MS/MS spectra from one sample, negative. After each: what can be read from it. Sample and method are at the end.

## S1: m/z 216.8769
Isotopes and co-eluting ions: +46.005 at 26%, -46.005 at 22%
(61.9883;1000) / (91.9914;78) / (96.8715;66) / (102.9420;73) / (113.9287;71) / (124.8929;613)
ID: Reads as inorganic or metal-containing ion. Retention 1724 s. Energy setting: 53.

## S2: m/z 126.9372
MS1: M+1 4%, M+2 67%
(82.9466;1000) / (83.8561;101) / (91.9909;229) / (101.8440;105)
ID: Reads as inorganic or metal-containing ion. A better scan would help confirm this. Retention 1727 s. Energy setting: 53.

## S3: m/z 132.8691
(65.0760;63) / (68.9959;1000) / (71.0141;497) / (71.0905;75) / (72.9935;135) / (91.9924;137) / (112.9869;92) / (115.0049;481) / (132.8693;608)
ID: No confident formula. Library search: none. The spectrum may be mixed. Retention 1727 s. Energy setting: 53.

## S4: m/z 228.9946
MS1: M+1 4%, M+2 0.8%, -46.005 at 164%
(68.9959;1000) CF3- / (112.9872;313) / (182.9897;73) C3HF6O2- (loss of CH2O2)
ID: Tentative composition C4H3F6O4-. Retention 1730 s. Energy setting: 53.

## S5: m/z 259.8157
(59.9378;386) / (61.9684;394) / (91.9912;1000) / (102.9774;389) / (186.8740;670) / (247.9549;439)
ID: Reads as inorganic or metal-containing ion. Retention 1730 s. Energy setting: 53.

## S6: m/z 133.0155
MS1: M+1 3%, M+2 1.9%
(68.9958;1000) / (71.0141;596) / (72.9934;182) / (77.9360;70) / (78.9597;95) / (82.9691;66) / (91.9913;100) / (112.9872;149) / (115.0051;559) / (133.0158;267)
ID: Tentative composition C5HN4O-. A better scan would help confirm this. Some main peaks are unassigned, so the spectrum may be mixed. Retention 1733 s. Energy setting: 53.

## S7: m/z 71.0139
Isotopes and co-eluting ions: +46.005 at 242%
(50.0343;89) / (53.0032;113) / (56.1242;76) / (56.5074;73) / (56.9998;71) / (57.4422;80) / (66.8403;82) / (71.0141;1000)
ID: C3H3O2-; most likely C3H4O2 as [M-H]-. No structure assigned. Retention 1733 s. Energy setting: 53.

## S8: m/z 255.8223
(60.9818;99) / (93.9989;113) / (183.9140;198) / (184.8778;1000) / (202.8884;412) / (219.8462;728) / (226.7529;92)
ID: Reads as inorganic or metal-containing ion. Retention 1739 s. Energy setting: 53.

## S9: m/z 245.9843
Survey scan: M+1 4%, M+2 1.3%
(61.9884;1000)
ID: Formula candidates: C4H9NO7PS- (57% of fragment height). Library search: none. Retention 1743 s. Energy setting: 53.

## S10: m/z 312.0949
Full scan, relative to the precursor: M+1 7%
(91.9903;737) / (116.1403;399) / (134.0487;1000) C7H6N2O-• / (282.2640;442)
ID: [M+HCOO]- of C10H13N5O4; a weak lead is Adenosine, Nc1ncnc2c1ncn2C1OC(CO)C(O)C1O or something close to it. Retention 1743 s. Energy setting: 53.
Candidates for C10H13N5O4 [M+HCOO]-, with the chance of each: Adenosine, Nc1ncnc2c1ncn2C1OC(CO)C(O)C1O, p=34% | not listed, p=66%

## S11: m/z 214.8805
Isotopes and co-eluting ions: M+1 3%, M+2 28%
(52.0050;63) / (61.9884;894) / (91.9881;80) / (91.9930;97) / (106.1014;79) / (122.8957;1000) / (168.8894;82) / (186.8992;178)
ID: Reads as inorganic or metal-containing ion. Retention 1746 s. Energy setting: 53.

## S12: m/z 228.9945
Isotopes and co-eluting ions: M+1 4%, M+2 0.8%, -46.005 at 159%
(53.4321;129) / (53.5566;125) / (68.9959;1000) CF3- / (84.5949;138) / (91.9917;363) / (105.2878;166) / (110.9496;147) / (203.6672;156)
ID: Composition C4H3F6O4-; not identified further. A better scan would help confirm this. Retention 1747 s. Energy setting: 53.

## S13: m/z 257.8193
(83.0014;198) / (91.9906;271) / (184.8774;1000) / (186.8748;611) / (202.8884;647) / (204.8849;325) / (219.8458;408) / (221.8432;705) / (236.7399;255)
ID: Reads as inorganic or metal-containing ion. Retention 1750 s. Energy setting: 53.

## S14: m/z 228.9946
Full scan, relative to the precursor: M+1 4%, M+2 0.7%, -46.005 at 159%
(68.9959;1000) CF3- / (112.9871;302) / (182.9897;85) C3HF6O2- (loss of CH2O2)
ID: Tentative composition C4H3F6O4-. Retention 1752 s. Energy setting: 53.

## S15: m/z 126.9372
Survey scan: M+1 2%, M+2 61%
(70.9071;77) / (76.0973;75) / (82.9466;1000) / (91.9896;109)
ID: Reads as inorganic or metal-containing ion. Retention 1752 s. Energy setting: 53.

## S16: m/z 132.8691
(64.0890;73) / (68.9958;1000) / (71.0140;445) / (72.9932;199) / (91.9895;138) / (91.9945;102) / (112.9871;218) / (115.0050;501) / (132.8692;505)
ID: No confident formula. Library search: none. The spectrum may be mixed. Retention 1753 s. Energy setting: 53.

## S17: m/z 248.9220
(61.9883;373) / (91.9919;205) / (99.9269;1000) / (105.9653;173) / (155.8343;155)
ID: Reads as inorganic or metal-containing ion. Retention 1753 s. Energy setting: 53.

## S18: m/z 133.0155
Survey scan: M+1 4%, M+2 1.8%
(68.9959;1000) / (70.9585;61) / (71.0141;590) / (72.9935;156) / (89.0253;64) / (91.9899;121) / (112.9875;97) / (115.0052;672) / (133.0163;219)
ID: Tentative composition C5HN4O-. A better scan would help confirm this. Some main peaks are unassigned, so the spectrum may be mixed. Retention 1755 s. Energy setting: 53.

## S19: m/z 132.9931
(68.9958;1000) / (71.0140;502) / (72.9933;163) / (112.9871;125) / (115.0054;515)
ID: Low-mass fragments fit 71.0140 C3H3O2-. No confident formula. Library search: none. The spectrum may be mixed. Retention 1756 s. Energy setting: 53.

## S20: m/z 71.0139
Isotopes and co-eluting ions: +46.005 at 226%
(53.0033;117) C3HO- (loss of H2O) / (61.1829;83) / (71.0140;1000) C3H3O2- (precursor)
ID: C3H3O2-; most likely C3H4O2 as [M-H]-. No structure assigned. A better scan would help confirm this. Retention 1759 s. Energy setting: 53.
Candidates for C3H4O2 [M-H]-, with the chance of each: Acrylic acid, C=CC(=O)O, p=13% | 2-hydroxycyclopropan-1-one, O=C1CC1O, p=8% | 2-Hydroxyprop-2-enal, C=C(O)C=O, p=6% | Malondialdehyde, O=CCC=O, p=5% | 2-oxabicyclo[1.1.0]butan-1-ol, OC12CC1O2, p=4% | not listed, p=64%

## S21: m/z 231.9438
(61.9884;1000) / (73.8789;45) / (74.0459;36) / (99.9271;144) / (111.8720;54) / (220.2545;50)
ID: Reads as inorganic or metal-containing ion. A better scan would help confirm this. The spectrum may be mixed. Retention 1762 s. Energy setting: 53.

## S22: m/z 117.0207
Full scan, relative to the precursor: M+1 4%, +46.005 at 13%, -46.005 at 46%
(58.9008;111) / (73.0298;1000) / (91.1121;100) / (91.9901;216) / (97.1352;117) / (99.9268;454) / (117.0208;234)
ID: Reads as inorganic or metal-containing ion. A better scan would help confirm this. Retention 1765 s. Energy setting: 53.

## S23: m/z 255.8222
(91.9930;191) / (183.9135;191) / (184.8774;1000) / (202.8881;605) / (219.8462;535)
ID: Reads as inorganic or metal-containing ion. Retention 1765 s. Energy setting: 53.

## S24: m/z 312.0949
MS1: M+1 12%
(60.9630;379) / (67.9738;319) / (91.9911;1000) / (134.0484;603) C7H6N2O-• / (214.0876;322) / (215.1313;315)
ID: Likely Adenosine, Nc1ncnc2c1ncn2C1OC(CO)C(O)C1O (C10H13N5O4, [M+HCOO]-). A better scan would help confirm this. Retention 1769 s. Energy setting: 53.
Candidates for C10H13N5O4 [M+HCOO]-, with the chance of each: Adenosine, Nc1ncnc2c1ncn2C1OC(CO)C(O)C1O, p=73% | not listed, p=27%

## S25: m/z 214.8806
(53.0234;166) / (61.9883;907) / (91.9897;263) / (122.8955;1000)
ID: Reads as inorganic or metal-containing ion. A better scan would help confirm this. Retention 1772 s. Energy setting: 53.

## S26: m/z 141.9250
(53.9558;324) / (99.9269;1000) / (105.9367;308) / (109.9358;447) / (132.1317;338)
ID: Reads as inorganic or metal-containing ion. Retention 1772 s. Energy setting: 53.

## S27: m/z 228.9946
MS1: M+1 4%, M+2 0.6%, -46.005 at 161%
(65.9301;153) / (68.9958;1000) CF3- / (72.9243;188) / (81.8957;163) / (91.9901;310)
ID: Tentative composition C4H3F6O4-. A better scan would help confirm this. Retention 1772 s. Energy setting: 53.

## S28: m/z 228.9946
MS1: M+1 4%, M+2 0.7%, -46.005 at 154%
(68.9959;1000) CF3- / (112.9871;317) / (182.9896;80) C3HF6O2- (loss of CH2O2)
ID: Tentative composition C4H3F6O4-. Retention 1774 s. Energy setting: 53.

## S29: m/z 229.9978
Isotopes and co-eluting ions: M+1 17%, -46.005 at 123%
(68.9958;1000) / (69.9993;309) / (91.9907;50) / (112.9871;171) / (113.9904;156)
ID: Tentative composition C4H3F6O4-. The selected precursor is its M+1 isotope peak. Retention 1775 s. Energy setting: 53.

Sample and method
Species: Mus musculus
Acquired on: Thermo Q Exactive Orbitrap
Treatment: intracerebroventricular leptin
Material: duodenum intestinal content
Dose: 3 µg per mouse
Time: 4 h after injection
Sample: treatment group: Leptin; sample source: Intestinal content
Title: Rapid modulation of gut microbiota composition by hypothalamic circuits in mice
